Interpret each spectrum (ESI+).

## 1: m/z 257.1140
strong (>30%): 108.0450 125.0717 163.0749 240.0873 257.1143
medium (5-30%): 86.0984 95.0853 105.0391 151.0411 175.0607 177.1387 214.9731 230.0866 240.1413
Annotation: C11H17N2O5+; most likely C11H16N2O5 as [M+H]+. No structure assigned. Observed at 1.1 min.
Structure candidates for C11H16N2O5 [M+H]+, most likely first: 1-(beta-Ribofuranosyl)-1,4-dihydronicotinamide, NC(=O)C1=CN(C2OC(CO)C(O)C2O)C=CC1, p=39%; NC(=O)C1=CC=CN(C2OC(CO)C(O)C2O)C1, p=7%; NC(=O)C1=CN(C2OC(CO)C(O)C2O)CC=C1, p=6%; not listed, p=48%

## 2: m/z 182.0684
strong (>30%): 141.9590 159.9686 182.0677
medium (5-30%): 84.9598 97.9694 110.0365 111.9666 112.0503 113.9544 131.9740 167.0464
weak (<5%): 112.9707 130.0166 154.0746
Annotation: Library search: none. No formula scored well. By mass alone: 112.0503 C4H6N3O+. Observed at 1.1 min.

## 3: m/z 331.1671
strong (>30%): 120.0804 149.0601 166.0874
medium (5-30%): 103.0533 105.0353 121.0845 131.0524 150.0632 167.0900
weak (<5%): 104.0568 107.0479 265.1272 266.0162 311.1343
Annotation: The ion is C18H23N2O4+. This scan alone may not settle the call. Observed at 1.1 min.

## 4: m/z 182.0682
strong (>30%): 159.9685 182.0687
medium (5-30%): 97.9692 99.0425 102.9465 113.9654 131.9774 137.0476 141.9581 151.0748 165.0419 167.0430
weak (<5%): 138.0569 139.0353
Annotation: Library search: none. No formula scored well. Neutral losses: NH3 to 165.0419, CH3NO to 137.0476. Observed at 1.1 min.

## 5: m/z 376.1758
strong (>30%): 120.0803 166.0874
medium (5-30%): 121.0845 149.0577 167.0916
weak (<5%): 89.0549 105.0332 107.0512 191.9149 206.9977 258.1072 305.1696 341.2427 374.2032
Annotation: C20H26NO6+; most likely C20H25NO6 as [M+H]+. No structure assigned. This scan alone may not settle the call. Observed at 1.1 min.

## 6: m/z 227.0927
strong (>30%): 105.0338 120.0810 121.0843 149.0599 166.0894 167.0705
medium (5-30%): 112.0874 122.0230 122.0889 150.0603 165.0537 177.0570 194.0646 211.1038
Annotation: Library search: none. No formula scored well. Neutral losses: C2H4O2 to 167.0705. By mass alone: 120.0810 C8H10N+. Commonly read as 120.0810 (phenylalanine immonium), though other structures fit. Observed at 1.1 min.

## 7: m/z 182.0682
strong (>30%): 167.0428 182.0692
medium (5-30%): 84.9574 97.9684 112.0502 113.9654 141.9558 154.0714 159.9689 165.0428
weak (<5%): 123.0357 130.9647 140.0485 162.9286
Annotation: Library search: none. No formula scored well. By mass alone: 112.0502 C4H6N3O+. Observed at 1.1 min.

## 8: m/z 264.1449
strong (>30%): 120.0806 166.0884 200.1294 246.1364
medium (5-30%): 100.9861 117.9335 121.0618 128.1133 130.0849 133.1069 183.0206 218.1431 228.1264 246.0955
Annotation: Peaks explained: 120.0806 C8H10N+, 100.9861 C3HO4+. Best ion formula, uncertain: C11H22NO6+. Observed at 1.1 min.

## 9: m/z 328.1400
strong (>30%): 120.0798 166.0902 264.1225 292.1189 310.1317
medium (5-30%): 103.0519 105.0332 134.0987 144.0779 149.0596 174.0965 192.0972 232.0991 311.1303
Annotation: C15H22NO7+; most likely C15H21NO7 as [M+H]+. No structure assigned. Observed at 1.2 min.

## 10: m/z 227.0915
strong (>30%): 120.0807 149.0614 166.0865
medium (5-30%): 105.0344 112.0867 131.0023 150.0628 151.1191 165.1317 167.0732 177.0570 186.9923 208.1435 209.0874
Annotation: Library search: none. No formula scored well. By mass alone: 120.0807 C8H10N+, 112.0867 C5H10N3+. Commonly read as 120.0807 (phenylalanine immonium), though other structures fit. Observed at 1.2 min.

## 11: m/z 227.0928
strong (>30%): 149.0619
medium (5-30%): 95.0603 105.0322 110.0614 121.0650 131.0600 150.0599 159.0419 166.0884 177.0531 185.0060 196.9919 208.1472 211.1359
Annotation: The ion is C11H15O5+. This scan alone may not settle the call. Some main peaks are unassigned, so the spectrum may be mixed. Observed at 1.2 min.

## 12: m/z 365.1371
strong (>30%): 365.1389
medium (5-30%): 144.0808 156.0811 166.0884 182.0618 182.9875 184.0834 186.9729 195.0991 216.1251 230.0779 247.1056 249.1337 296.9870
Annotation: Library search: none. No formula scored well. By mass alone: 156.0811 C11H10N+, 144.0808 C10H10N+. Observed at 1.2 min.

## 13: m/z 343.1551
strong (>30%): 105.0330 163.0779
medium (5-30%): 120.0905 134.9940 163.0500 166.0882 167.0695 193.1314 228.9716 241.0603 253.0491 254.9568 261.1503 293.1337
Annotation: Likely Di(propylene glycol) dibenzoate, CC(COCC(C)OC(=O)c1ccccc1)OC(=O)c1ccccc1 or a close isomer (C20H22O5, [M+H]+). Some main peaks are unassigned, so the spectrum may be mixed. Observed at 1.2 min.

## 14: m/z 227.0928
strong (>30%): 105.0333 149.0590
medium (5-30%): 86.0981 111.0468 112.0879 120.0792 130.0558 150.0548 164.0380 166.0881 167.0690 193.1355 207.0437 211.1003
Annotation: C11H15O5+; most likely C11H14O5 as [M+H]+. No structure assigned. This scan alone may not settle the call. Observed at 1.2 min.
Structure candidates for C11H14O5 [M+H]+, most likely first: Genipin, COC(=O)C1=COC(O)C2C(CO)=CCC12, p=23%; COC1=CC(C=CC(=O)O)CC(OC)=C1O, p=8%; COC(=O)CC(O)c1ccc(O)cc1OC, p=4%; not listed, p=65%

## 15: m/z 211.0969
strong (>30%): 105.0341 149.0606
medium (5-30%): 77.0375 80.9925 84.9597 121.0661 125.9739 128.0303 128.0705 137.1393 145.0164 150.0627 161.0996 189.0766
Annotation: Likely 2-(2-Hydroxyethoxy)ethyl benzoate, O=C(OCCOCCO)c1ccccc1 (C11H14O4, [M+H]+). This scan alone may not settle the call. Observed at 1.3 min.
Structure candidates for C11H14O4 [M+H]+, most likely first: 2-(2-Hydroxyethoxy)ethyl benzoate, O=C(OCCOCCO)c1ccccc1, p=77%; not listed, p=23%

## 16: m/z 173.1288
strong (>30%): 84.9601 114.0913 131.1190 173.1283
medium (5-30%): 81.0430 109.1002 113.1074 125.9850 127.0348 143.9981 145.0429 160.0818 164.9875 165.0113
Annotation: C8H17N2O2+; most likely C8H16N2O2 as [M+H]+. No structure assigned. This scan alone may not settle the call. Observed at 1.3 min.
Structure candidates for C8H16N2O2 [M+H]+, most likely first: N-(4-acetamidobutyl)acetamide, CC(=O)NCCCCNC(C)=O, p=25%; not listed, p=75%

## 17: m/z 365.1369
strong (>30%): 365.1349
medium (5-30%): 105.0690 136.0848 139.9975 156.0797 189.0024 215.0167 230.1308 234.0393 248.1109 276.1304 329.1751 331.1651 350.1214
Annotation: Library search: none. No formula scored well. Observed at 1.3 min.

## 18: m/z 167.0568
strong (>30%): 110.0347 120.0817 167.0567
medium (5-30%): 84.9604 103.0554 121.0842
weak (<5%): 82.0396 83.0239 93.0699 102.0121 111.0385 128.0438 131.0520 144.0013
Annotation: The ion is C6H7N4O2+. Observed at 1.3 min.

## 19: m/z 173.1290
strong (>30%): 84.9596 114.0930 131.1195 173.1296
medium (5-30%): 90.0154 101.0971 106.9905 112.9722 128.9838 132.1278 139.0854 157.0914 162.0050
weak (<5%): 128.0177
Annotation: The ion is C8H17N2O2+. This scan alone may not settle the call. Some main peaks are unassigned, so the spectrum may be mixed. Observed at 1.3 min.

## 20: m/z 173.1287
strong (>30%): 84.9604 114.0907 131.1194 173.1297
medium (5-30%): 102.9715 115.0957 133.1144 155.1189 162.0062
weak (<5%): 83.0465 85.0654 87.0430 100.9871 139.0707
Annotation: The ion is C8H17N2O2+. This scan alone may not settle the call. Observed at 1.3 min.

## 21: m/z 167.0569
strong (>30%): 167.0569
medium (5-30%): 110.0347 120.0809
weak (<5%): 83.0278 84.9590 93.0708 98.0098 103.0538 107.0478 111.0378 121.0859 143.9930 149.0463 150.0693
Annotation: Tentatively 1-Methylxanthine, Cn1c(=O)[nH]c2nc[nH]c2c1=O (C6H6N4O2, [M+H]+). Observed at 1.3 min.
Structure candidates for C6H6N4O2 [M+H]+, most likely first: 1-Methylxanthine, Cn1c(=O)[nH]c2nc[nH]c2c1=O, p=67%; not listed, p=33%

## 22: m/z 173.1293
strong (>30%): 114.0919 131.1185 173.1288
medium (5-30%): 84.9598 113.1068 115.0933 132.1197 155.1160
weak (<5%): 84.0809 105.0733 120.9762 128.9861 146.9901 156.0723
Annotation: Tentatively N-(4-acetamidobutyl)acetamide, CC(=O)NCCCCNC(C)=O (C8H16N2O2, [M+H]+). Observed at 1.3 min.
Structure candidates for C8H16N2O2 [M+H]+, most likely first: N-(4-acetamidobutyl)acetamide, CC(=O)NCCCCNC(C)=O, p=64%; not listed, p=36%

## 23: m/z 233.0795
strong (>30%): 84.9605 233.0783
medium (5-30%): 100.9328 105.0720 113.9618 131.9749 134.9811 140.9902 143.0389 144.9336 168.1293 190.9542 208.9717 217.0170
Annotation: The ion is C11H14NaO4+. This ion alone may not settle the call. Some main peaks are unassigned, so the spectrum may be mixed. Observed at 1.3 min.

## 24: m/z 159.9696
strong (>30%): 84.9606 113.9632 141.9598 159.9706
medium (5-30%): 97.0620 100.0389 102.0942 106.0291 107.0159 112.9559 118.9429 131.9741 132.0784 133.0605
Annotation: Best ion formula, uncertain: C4H2NO4S+. This scan alone may not settle the call. Observed at 1.4 min.

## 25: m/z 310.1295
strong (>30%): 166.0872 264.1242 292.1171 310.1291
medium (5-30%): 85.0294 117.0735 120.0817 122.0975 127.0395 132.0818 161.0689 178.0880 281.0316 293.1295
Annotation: Best ion formula, uncertain: C15H20NO6+. Observed at 1.4 min.

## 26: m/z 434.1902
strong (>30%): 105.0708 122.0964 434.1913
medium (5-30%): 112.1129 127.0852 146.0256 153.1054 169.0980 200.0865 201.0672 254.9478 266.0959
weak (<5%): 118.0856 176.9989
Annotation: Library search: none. No formula scored well. By mass alone: 122.0964 C8H12N+, 112.1129 C7H14N+. Observed at 1.4 min.

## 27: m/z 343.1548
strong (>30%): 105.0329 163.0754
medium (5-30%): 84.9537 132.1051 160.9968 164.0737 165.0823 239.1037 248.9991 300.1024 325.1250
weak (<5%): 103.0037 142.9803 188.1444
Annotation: Likely Di(propylene glycol) dibenzoate, CC(COCC(C)OC(=O)c1ccccc1)OC(=O)c1ccccc1 or a close isomer (C20H22O5, [M+H]+). Class: Benzene and substituted derivatives. Observed at 1.4 min.
Structure candidates for C20H22O5 [M+H]+, most likely first: Di(propylene glycol) dibenzoate, CC(COCC(C)OC(=O)c1ccccc1)OC(=O)c1ccccc1, p=48%; 2-(2-benzoyloxypropoxy)propyl benzoate, CC(COC(=O)c1ccccc1)OCC(C)OC(=O)c1ccccc1, p=8%; 3-(3-benzoyloxypropoxy)propyl benzoate, O=C(OCCCOCCCOC(=O)c1ccccc1)c1ccccc1, p=7%; 3-(2-benzoyloxypropoxy)propyl benzoate, CC(COCCCOC(=O)c1ccccc1)OC(=O)c1ccccc1, p=3%; not listed, p=34%

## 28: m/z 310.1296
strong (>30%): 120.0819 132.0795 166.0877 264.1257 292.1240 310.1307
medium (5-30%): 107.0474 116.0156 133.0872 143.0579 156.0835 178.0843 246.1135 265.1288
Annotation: Best ion formula, uncertain: C15H20NO6+. Observed at 1.4 min.

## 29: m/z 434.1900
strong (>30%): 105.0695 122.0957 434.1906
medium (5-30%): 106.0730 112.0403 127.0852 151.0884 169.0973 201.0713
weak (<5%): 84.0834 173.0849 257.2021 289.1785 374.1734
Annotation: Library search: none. No formula scored well. By mass alone: 169.0973 C8H13N2O2+, 105.0695 C8H9+. Observed at 1.4 min.

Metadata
Source: Homo sapiens
Acquired on: maXis
Recent antibiotic use: <6 months
Clinical group: rotavirus vaccine responder
Material: stool
Extract: ethanol extraction
Study: CMI - UVA Fecal Metabolomics 10.11.2018
